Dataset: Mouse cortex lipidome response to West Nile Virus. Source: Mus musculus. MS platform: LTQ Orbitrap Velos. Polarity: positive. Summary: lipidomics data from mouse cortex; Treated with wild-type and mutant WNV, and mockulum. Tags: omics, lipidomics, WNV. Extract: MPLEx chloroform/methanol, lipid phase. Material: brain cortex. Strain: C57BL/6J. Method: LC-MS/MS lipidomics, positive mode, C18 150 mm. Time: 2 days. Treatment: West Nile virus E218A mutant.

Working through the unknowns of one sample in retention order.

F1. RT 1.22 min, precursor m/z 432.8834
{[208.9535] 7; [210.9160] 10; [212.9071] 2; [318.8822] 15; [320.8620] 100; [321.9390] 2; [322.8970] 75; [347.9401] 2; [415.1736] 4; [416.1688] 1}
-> Reads as inorganic or metal-containing ion. This scan alone may not settle the call. Confidence 0.78.

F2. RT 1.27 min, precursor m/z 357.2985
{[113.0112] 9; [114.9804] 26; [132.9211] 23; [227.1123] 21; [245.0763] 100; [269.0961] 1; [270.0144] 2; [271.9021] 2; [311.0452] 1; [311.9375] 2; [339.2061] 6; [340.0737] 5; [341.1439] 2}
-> Composition C21H41O4+; not identified further. This scan alone may not settle the call. Much of the strong signal is not assigned to this ion.

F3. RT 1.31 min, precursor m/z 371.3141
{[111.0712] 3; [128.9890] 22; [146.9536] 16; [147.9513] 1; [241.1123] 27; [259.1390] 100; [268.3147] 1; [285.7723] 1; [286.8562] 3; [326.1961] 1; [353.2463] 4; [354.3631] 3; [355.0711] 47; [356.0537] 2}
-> Composition C22H43O4+; not identified further. This scan alone may not settle the call. Much of the strong signal is not assigned to this ion.

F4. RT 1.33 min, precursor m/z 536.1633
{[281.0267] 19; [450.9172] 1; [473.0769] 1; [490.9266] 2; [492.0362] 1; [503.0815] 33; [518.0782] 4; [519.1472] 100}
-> Reads as siloxane background ion. This scan alone may not settle the call. Confidence 0.93.

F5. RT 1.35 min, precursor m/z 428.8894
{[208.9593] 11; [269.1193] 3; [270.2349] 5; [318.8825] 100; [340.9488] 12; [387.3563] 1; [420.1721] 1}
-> Reads as inorganic or metal-containing ion. Confidence 0.80.

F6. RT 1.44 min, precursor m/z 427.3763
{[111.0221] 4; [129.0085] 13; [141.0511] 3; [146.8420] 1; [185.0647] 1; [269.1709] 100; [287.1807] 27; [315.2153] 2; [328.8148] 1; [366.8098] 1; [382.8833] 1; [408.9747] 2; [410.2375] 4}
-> Composition C26H51O4+; not identified further. This scan alone may not settle the call. Much of the strong signal is not assigned to this ion.

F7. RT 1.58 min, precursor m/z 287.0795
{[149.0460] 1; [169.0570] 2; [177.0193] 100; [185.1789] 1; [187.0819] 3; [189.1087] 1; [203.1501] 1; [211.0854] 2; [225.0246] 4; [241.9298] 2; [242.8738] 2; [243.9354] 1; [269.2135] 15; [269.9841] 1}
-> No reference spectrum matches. Formula candidates: C10H15N4O4S+ 0.20.

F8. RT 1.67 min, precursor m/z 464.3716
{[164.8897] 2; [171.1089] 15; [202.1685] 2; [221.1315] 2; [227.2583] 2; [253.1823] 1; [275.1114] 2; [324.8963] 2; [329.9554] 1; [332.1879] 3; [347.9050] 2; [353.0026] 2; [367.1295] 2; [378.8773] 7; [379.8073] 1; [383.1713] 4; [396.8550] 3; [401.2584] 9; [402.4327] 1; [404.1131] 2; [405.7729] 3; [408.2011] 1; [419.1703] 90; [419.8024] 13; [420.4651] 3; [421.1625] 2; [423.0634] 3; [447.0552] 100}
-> Composition C28H50NO4+; not identified further. This scan alone may not settle the call. Much of the strong signal is not assigned to this ion.

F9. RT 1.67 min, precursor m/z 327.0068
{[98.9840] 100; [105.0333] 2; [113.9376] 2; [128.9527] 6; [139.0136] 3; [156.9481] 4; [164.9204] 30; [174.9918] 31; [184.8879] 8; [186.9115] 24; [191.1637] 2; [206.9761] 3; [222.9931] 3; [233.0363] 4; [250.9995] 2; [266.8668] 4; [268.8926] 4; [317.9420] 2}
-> Best ion formula, uncertain: C9H19Cl3O4P+.

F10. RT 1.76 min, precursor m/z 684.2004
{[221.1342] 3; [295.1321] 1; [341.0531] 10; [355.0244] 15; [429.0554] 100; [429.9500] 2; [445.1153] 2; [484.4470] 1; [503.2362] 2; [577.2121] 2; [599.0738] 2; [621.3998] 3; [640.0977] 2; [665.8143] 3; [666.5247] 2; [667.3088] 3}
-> Reads as siloxane background ion. This scan alone may not settle the call. Confidence 0.93.

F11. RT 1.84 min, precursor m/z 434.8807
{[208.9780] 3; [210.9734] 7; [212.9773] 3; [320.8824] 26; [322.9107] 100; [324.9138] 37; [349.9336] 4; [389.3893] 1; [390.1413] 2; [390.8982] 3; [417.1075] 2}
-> Reads as inorganic or metal-containing ion. This scan alone may not settle the call. Confidence 0.78.

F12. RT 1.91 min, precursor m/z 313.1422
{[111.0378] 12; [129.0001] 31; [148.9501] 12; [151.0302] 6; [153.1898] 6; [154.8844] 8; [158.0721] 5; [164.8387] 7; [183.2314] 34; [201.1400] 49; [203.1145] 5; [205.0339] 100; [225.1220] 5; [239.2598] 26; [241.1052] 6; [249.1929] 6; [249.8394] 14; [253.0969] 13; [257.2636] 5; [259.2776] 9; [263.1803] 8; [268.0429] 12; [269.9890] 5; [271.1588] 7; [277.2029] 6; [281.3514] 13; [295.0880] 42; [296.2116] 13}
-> Best ion formula, uncertain: C19H21O4+. This scan alone may not settle the call. Much of the strong signal is not assigned to this ion.

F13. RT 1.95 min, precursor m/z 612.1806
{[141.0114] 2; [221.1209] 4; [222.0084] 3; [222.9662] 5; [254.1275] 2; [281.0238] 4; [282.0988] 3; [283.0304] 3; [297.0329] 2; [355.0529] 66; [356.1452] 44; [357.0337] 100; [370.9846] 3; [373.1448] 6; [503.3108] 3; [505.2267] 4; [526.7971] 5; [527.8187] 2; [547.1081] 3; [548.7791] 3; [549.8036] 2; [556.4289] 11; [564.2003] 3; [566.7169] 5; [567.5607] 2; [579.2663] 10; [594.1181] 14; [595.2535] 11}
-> Reads as siloxane background ion. This scan alone may not settle the call. Confidence 0.89.

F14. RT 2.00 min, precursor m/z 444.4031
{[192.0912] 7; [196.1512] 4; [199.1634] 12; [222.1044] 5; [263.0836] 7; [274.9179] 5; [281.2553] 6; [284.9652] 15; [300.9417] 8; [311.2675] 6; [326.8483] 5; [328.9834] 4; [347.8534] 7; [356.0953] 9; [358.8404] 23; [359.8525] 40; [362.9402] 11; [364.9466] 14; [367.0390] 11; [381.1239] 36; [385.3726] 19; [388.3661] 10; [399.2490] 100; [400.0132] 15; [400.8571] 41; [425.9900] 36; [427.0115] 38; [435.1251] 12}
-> Best ion formula, uncertain: C26H54NO4+. This scan alone may not settle the call. Much of the strong signal is not assigned to this ion.

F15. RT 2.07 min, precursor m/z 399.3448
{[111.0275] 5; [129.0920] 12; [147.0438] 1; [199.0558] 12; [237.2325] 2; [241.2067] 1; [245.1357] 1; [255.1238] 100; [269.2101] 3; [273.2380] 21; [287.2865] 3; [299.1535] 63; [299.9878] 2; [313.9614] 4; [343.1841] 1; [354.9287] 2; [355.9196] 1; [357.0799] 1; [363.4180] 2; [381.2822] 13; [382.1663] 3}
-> Composition C24H47O4+; not identified further. This scan alone may not settle the call. Much of the strong signal is not assigned to this ion.

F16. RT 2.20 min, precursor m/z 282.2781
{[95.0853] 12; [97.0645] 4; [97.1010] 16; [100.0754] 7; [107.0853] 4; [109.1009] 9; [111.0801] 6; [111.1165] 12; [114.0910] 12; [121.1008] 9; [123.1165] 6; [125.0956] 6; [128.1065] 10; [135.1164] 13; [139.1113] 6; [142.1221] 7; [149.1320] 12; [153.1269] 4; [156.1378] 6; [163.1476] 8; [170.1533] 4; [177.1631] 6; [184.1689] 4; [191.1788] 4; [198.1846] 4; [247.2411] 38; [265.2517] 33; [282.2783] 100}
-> A weak lead: FA 18:1 amide, C18H35NO, [M+H]+. Confidence 0.50.
Peak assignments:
- 95.0853 C7H11+ loss of C11H25NO
- 97.0645 C6H9O+ loss of C12H27N
- 97.1010 C7H13+ loss of C11H23NO
- 100.0754 C5H10NO+ loss of C13H26
- 107.0853 C8H11+ loss of C10H25NO
- 109.1009 C8H13+ loss of C10H23NO
- 111.0801 C7H11O+ loss of C11H25N
- 111.1165 C8H15+ loss of C10H21NO
- 114.0910 C6H12NO+ loss of C12H24
- 121.1008 C9H13+ loss of C9H23NO
- 123.1165 C9H15+ loss of C9H21NO
- 125.0956 C8H13O+ loss of C10H23N
- 128.1065 C7H14NO+ loss of C11H22
- 135.1164 C10H15+ loss of C8H21NO
- 139.1113 C9H15O+ loss of C9H21N
- 142.1221 C8H16NO+ loss of C10H20
- 149.1320 C11H17+ loss of C7H19NO
- 153.1269 C10H17O+ loss of C8H19N
- 156.1378 C9H18NO+ loss of C9H18
- 170.1533 C10H20NO+ loss of C8H16
- 184.1689 C11H22NO+ loss of C7H14
- 198.1846 C12H24NO+ loss of C6H12
- 247.2411 C18H31+ loss of H2O + NH3
- 265.2517 C18H33O+ loss of NH3
- 282.2783 C18H36NO+ (precursor)

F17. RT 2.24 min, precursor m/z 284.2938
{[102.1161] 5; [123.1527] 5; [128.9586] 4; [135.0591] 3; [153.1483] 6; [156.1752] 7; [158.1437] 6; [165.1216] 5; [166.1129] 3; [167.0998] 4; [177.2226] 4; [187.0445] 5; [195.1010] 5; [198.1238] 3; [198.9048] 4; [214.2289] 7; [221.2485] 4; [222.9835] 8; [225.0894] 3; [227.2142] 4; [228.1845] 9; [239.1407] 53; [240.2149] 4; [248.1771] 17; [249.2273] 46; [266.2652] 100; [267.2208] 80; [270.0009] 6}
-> Best ion formula, uncertain: C18H38NO+.

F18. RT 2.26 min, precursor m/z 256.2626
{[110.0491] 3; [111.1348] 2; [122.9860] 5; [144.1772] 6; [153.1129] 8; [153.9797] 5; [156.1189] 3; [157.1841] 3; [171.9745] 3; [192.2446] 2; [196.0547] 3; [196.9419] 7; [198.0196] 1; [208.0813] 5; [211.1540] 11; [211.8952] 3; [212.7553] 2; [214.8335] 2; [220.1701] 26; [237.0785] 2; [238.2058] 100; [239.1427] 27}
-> Best ion formula, uncertain: C16H34NO+. This scan alone may not settle the call. Much of the strong signal is not assigned to this ion.

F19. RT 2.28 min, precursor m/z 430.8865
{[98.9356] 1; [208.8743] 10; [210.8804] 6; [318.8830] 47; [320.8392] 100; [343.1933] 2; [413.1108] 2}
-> Reads as inorganic or metal-containing ion. Confidence 0.80.
